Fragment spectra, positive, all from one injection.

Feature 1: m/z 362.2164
99.043:999[C5H7O2+] 97.064:516[C6H9O+] 113.059:468[C6H9O2+] 115.075:466[C6H11O2+] 101.059:444[C5H9O2+] 123.080:319[C8H11O+] 95.085:200[C7H11+] 157.085:186[C8H13O3+] 132.138:169 111.080:153[C7H11O+] 131.071:145[C6H11O3+] 121.100:140[C9H13+] 141.090:132[C8H13O2+] 109.101:129[C8H13+]
Annotation: C17H32NO7+; most likely C17H28O7 as [M+NH4]+. No structure assigned. RT 7.4 min.

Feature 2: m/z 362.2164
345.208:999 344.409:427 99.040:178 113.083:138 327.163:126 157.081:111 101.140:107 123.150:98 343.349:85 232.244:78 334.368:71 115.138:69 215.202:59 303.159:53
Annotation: Composition C17H32NO7+; not identified further. A better scan would help confirm this. RT 7.4 min.

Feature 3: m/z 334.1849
97.064:999[C6H9O+] 215.127:902[C11H19O4+ (loss of C4H9NO3)] 101.059:706[C5H9O2+] 115.075:695[C6H11O2+] 113.059:676[C6H9O2+] 169.085:674[C9H13O3+ (loss of C6H15NO4)] 99.043:670[C5H7O2+] 109.064:606[C7H9O+] 264.123:591[C14H18NO4+ (loss of CH10O3)] 95.085:491[C7H11+] 123.080:463[C8H11O+] 316.193:284 119.085:283[C9H11+] 241.269:281
Annotation: Composition C15H28NO7+; not identified further. A better scan would help confirm this. RT 7.4 min.

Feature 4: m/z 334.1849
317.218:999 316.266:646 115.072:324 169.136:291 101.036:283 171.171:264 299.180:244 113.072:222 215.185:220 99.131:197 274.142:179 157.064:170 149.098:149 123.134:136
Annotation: Composition C15H28NO7+; not identified further. A better scan would help confirm this. RT 7.4 min.

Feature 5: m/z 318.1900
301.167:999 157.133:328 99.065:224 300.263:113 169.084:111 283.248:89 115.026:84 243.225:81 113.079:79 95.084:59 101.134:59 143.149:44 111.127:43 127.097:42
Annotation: Composition C15H28NO6+; not identified further. A better scan would help confirm this. RT 7.4 min.

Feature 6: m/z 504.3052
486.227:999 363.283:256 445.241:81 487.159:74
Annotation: Composition C25H47NO7P+; not identified further. A better scan would help confirm this. RT 7.5 min.

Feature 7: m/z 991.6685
496.363:999[C28H50NO6+] 599.460:427[C33H63N2O7+] 478.354:163 510.353:76[C25H53NO7P+]
Annotation: Composition C48H101N2O14P2+; not identified further. A better scan would help confirm this. RT 7.6 min.

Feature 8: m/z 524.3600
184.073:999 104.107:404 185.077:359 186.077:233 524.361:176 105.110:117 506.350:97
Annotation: Composition C26H53NO7P+; not identified further. Likely class: Glycerophospholipids. The selected precursor is its M+2 isotope peak. RT 7.8 min.

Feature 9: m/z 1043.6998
522.355:999 184.073:896[C5H15NO4P+] 104.107:521[C5H14NO+] 504.344:179 523.357:109
Annotation: Composition C52H105N2O14P2+; not identified further. Likely class: Glycerophospholipids. RT 7.8 min.

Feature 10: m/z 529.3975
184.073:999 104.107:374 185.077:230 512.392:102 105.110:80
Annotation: Fragments with one fitting formula: 104.107 C5H14NO+. Commonly read as 104.107 (choline), though other structures fit. Ranked ion formulas (unconfirmed): C25H58N2O7P+ (86% of fragment height). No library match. RT 7.9 min.

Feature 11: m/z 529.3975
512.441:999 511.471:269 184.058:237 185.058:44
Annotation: Best ion formula, uncertain: C32H53N2O4+. A better scan would help confirm this. Much of the strong signal is not assigned to this ion. RT 7.9 min.

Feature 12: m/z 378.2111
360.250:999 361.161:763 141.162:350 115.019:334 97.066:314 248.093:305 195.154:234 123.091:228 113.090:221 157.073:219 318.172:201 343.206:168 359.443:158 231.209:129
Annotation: Fragments with one fitting formula: 123.091 C7H11N2+. No formula scored well. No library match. RT 7.9 min.

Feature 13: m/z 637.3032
581.241:999[C29H43O8P2+ (loss of C4H8)] 525.179:380[C25H35O8P2+ (loss of C8H16)] 393.085:161[C15H23O8P2+] 637.304:135[precursor] 337.023:65[C11H15O8P2+] 469.117:42[C21H27O8P2+ (loss of C12H24)]
Annotation: Best ion formula, uncertain: C33H51O8P2+. This ion alone may not settle the call. RT 8.1 min.

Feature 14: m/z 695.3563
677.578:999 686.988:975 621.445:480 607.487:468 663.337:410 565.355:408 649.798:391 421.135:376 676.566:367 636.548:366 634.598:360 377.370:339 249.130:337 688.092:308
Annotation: Best ion formula, uncertain: C35H57N2O8P2+. This ion alone may not settle the call. RT 8.1 min.

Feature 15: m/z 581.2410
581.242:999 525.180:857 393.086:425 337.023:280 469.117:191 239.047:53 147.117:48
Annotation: Precursor loses C4H8 to 525.180. Fragments with one fitting formula: 147.117 C11H15+. Ranked ion formulas (unconfirmed): C29H43O8P2+ (100% of fragment height). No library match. RT 8.1 min.

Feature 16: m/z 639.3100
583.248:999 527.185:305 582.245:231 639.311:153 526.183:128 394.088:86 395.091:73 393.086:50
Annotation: Precursor loses C4H8 to 583.248. Ranked ion formulas (unconfirmed): C34H48NaO10+ (75% of fragment height). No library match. RT 8.1 min.

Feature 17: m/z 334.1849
97.065:999[C6H9O+] 215.128:806 99.044:654[C5H7O2+] 101.059:632[C5H9O2+] 115.075:613[C6H11O2+] 113.059:613[C6H9O2+] 169.086:546[C9H13O3+ (loss of C6H15NO4)] 316.187:468 109.064:467[C7H9O+] 131.070:382[C6H11O3+] 95.086:350[C7H11+] 149.060:328[C9H9O2+ (loss of C6H19NO5)] 123.080:274[C8H11O+] 220.130:228
Annotation: Best ion formula, uncertain: C15H28NO7+. The call may need more than this one scan. RT 8.2 min.

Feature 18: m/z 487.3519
346.333:999[C23H42N2+•] 443.319:272 375.173:85 469.406:67 315.340:55 333.275:41[C17H37N2O4+ (loss of C12H10)]
Annotation: Best ion formula, uncertain: C29H47N2O4+. A better scan would help confirm this. RT 8.2 min.

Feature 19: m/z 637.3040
581.241:999[C29H43O8P2+ (loss of C4H8)] 525.179:386[C25H35O8P2+ (loss of C8H16)] 393.086:174[C15H23O8P2+] 637.304:162[precursor] 337.023:71[C11H15O8P2+] 469.117:43[C21H27O8P2+ (loss of C12H24)]
Annotation: Best ion formula, uncertain: C33H51O8P2+. This ion alone may not settle the call. RT 8.2 min.

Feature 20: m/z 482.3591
104.107:999[C5H14NO+] 482.359:618[precursor] 184.073:206[C5H15NO4P+]
Annotation: Probably LPC O-16:0, C24H52NO6P, as [M+H]+. RT 8.3 min.

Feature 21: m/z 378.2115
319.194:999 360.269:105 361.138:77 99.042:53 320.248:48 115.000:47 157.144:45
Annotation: Best ion formula, uncertain: C17H32NO8+. A better scan would help confirm this. Much of the strong signal is not assigned to this ion. RT 8.3 min.

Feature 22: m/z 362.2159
303.216:999[C16H31O5+ (loss of CHNO2)] 99.044:423[C5H7O2+] 97.064:305[C6H9O+] 321.226:234 101.059:190[C5H9O2+] 115.075:172[C6H11O2+] 113.059:171[C6H9O2+] 123.080:124[C8H11O+] 157.085:106[C8H13O3+] 111.080:76[C7H11O+] 95.084:68[C7H11+] 243.156:63 141.091:62[C8H13O2+] 131.070:61[C6H11O3+]
Annotation: C17H32NO7+; most likely C17H28O7 as [M+NH4]+. No structure assigned. A better scan would help confirm this. RT 8.3 min.

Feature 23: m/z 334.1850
97.064:999[C6H9O+] 99.044:739[C5H7O2+] 215.127:717[C11H19O4+ (loss of C4H9NO3)] 115.075:618[C6H11O2+] 169.085:593[C9H13O3+ (loss of C6H15NO4)] 131.070:534[C6H11O3+] 101.059:519[C5H9O2+] 113.059:484[C6H9O2+] 109.064:371[C7H9O+] 316.186:304 123.081:223[C8H11O+] 241.272:201 121.101:194[C9H13+] 95.084:173
Annotation: Best ion formula, uncertain: C15H28NO7+. The call may need more than this one scan. RT 8.4 min.

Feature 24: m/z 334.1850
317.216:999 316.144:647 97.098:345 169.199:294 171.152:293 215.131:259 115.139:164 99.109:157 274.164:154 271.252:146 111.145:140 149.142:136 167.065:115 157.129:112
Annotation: Precursor loses C2H4O2 to 274.164. No formula scored well. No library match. RT 8.4 min.

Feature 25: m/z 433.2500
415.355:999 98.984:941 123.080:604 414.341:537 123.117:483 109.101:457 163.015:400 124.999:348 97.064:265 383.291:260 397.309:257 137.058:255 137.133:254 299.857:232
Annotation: Fragments with one fitting formula: 137.133 C10H17+, 123.117 C9H15+, 123.080 C8H11O+, 109.101 C8H13+. No formula scored well. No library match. RT 8.4 min.

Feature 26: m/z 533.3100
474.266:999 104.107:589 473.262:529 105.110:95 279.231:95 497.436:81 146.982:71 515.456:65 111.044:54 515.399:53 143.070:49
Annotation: Fragments with one fitting formula: 111.044 C6H7O2+, 104.107 C5H14NO+. Commonly read as 104.107 (choline), though other structures fit. No formula scored well. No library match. RT 8.4 min.

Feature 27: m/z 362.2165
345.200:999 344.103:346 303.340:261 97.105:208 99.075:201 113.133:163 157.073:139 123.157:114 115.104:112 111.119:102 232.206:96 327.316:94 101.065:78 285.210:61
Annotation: Composition C17H32NO7+; not identified further. A better scan would help confirm this. RT 8.5 min.

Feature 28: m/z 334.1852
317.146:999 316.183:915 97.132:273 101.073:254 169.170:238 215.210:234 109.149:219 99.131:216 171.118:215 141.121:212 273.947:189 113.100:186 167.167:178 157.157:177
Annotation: Best ion formula, uncertain: C15H28NO7+. A better scan would help confirm this. RT 8.5 min.

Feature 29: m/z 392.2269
95.085:999[C7H11+] 109.101:652[C8H13+] 99.043:631[C5H7O2+] 279.231:521 123.117:469[C9H15+] 137.132:464[C10H17+] 113.059:444[C6H9O2+] 249.257:426 151.147:399[C11H19+] 97.064:392[C6H9O+] 307.262:310 265.215:293[C17H29O2+ (loss of CH5NO6)] 321.278:275 123.080:274[C8H11O+]
Annotation: Best ion formula, uncertain: C18H34NO8+. The call may need more than this one scan. RT 8.6 min.

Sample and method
Organism or sample type: Homo sapiens
Acquired on: LTQ Velos ETD
Preparation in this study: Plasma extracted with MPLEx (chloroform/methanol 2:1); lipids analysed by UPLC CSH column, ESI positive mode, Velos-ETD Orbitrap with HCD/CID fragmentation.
Method: LC-MS/MS lipidomics, positive mode
Material: blood plasma
Data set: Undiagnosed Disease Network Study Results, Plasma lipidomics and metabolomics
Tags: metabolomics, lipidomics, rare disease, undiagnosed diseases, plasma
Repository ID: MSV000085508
